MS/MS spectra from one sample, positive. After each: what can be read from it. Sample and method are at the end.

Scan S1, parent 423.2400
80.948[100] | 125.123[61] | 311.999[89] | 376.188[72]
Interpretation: Tentative composition C20H39O7S+. Eluted at 325 s.

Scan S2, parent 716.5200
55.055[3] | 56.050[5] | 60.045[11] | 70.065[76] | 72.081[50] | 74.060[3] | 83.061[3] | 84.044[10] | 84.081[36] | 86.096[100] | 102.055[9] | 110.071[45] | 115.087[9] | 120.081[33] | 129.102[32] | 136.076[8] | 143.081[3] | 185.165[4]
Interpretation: Candidate ion formulas, none certain: C41H70N3O7+, score 0.24. Fragments with one fitting formula: 136.076 C8H10NO+, 129.102 C6H13N2O+, 120.081 C8H10N+, 115.087 C5H11N2O+, 110.071 C5H8N3+, 102.055 C4H8NO2+, 86.096 C5H12N+, 84.081 C5H10N+, 84.044 C4H6NO+, 72.081 C4H10N+, 70.065 C4H8N+, 60.045 C2H6NO+. Possible markers: 120.081 (phenylalanine immonium), 110.071 (histidine immonium), 86.096 (leucine or isoleucine immonium). Eluted at 306 s.

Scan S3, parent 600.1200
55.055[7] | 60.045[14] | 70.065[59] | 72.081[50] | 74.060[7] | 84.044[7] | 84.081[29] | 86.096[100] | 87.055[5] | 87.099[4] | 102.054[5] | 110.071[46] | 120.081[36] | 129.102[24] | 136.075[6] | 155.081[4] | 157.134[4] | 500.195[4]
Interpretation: Fragments with one fitting formula: 136.075 C8H10NO+, 129.102 C6H13N2O+, 120.081 C8H10N+, 110.071 C5H8N3+, 102.054 C4H8NO2+, 87.055 C3H7N2O+, 86.096 C5H12N+, 84.081 C5H10N+, 84.044 C4H6NO+, 74.060 C3H8NO+, 72.081 C4H10N+, 70.065 C4H8N+, 60.045 C2H6NO+, 55.055 C4H7+. Possible markers: 120.081 (phenylalanine immonium), 110.071 (histidine immonium), 84.081 (lysine or pipecolate immonium). Eluted at 307 s.

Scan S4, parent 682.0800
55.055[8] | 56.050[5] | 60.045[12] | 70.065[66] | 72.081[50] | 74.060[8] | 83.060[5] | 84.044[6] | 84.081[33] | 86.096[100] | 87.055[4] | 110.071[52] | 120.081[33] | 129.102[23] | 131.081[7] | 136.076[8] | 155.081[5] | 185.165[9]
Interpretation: Fragments with one fitting formula: 155.081 C7H11N2O2+, 136.076 C8H10NO+, 131.081 C5H11N2O2+, 129.102 C6H13N2O+, 120.081 C8H10N+, 110.071 C5H8N3+, 86.096 C5H12N+, 84.081 C5H10N+, 84.044 C4H6NO+, 74.060 C3H8NO+, 72.081 C4H10N+, 70.065 C4H8N+, 60.045 C2H6NO+, 55.055 C4H7+. Possible markers: 120.081 (phenylalanine immonium), 110.071 (histidine immonium), 86.096 (leucine or isoleucine immonium). Eluted at 301 s.

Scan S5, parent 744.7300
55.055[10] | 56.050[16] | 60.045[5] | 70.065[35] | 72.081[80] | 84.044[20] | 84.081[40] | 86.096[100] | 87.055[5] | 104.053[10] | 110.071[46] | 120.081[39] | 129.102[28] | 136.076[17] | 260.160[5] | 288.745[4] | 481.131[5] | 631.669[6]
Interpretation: Fragments with one fitting formula: 136.076 C8H10NO+, 129.102 C6H13N2O+, 120.081 C8H10N+, 110.071 C5H8N3+, 87.055 C3H7N2O+, 86.096 C5H12N+, 84.081 C5H10N+, 84.044 C4H6NO+, 72.081 C4H10N+, 70.065 C4H8N+, 60.045 C2H6NO+, 56.050 C3H6N+, 55.055 C4H7+. Possible markers: 136.076 (tyrosine immonium), 120.081 (phenylalanine immonium), 110.071 (histidine immonium). Eluted at 328 s.

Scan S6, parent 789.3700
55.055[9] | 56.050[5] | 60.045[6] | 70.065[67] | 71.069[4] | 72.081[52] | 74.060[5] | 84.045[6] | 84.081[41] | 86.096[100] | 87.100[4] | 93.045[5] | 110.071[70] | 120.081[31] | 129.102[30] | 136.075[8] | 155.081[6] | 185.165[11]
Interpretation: Fragments with one fitting formula: 155.081 C7H11N2O2+, 136.075 C8H10NO+, 129.102 C6H13N2O+, 120.081 C8H10N+, 110.071 C5H8N3+, 93.045 C5H5N2+, 86.096 C5H12N+, 84.081 C5H10N+, 84.045 C4H6NO+, 74.060 C3H8NO+, 72.081 C4H10N+, 70.065 C4H8N+, 60.045 C2H6NO+, 56.050 C3H6N+, 55.055 C4H7+. Possible markers: 120.081 (phenylalanine immonium), 110.071 (histidine immonium), 86.096 (leucine or isoleucine immonium). Eluted at 319 s.

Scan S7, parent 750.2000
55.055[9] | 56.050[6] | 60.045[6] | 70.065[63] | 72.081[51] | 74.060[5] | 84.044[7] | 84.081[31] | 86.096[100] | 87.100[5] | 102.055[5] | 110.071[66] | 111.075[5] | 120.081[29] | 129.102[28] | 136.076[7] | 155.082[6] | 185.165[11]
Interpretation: Candidate ion formulas, none certain: C20H40N5O25+, score 0.10. Fragments with one fitting formula: 155.082 C7H11N2O2+, 136.076 C8H10NO+, 129.102 C6H13N2O+, 120.081 C8H10N+, 110.071 C5H8N3+, 86.096 C5H12N+, 84.081 C5H10N+, 84.044 C4H6NO+, 74.060 C3H8NO+, 72.081 C4H10N+, 70.065 C4H8N+, 60.045 C2H6NO+, 56.050 C3H6N+, 55.055 C4H7+. Possible markers: 120.081 (phenylalanine immonium), 110.071 (histidine immonium), 86.096 (leucine or isoleucine immonium). Eluted at 321 s.

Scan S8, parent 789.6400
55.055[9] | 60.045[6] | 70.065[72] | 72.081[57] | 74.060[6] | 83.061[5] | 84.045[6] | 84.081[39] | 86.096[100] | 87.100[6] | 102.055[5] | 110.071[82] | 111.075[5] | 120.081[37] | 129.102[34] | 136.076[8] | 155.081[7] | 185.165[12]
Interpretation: Fragments with one fitting formula: 155.081 C7H11N2O2+, 136.076 C8H10NO+, 129.102 C6H13N2O+, 120.081 C8H10N+, 110.071 C5H8N3+, 102.055 C4H8NO2+, 86.096 C5H12N+, 84.081 C5H10N+, 84.045 C4H6NO+, 83.061 C4H7N2+, 74.060 C3H8NO+, 72.081 C4H10N+, 70.065 C4H8N+, 60.045 C2H6NO+, 55.055 C4H7+. Possible markers: 120.081 (phenylalanine immonium), 110.071 (histidine immonium), 86.096 (leucine or isoleucine immonium). Eluted at 288 s.

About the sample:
Source: Mus musculus
Mass spectrometer: Q Exactive
Preparation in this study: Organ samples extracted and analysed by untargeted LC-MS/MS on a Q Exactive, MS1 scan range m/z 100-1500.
Sex: female
Dataset: ABX 3D Mouse Plates 22-28
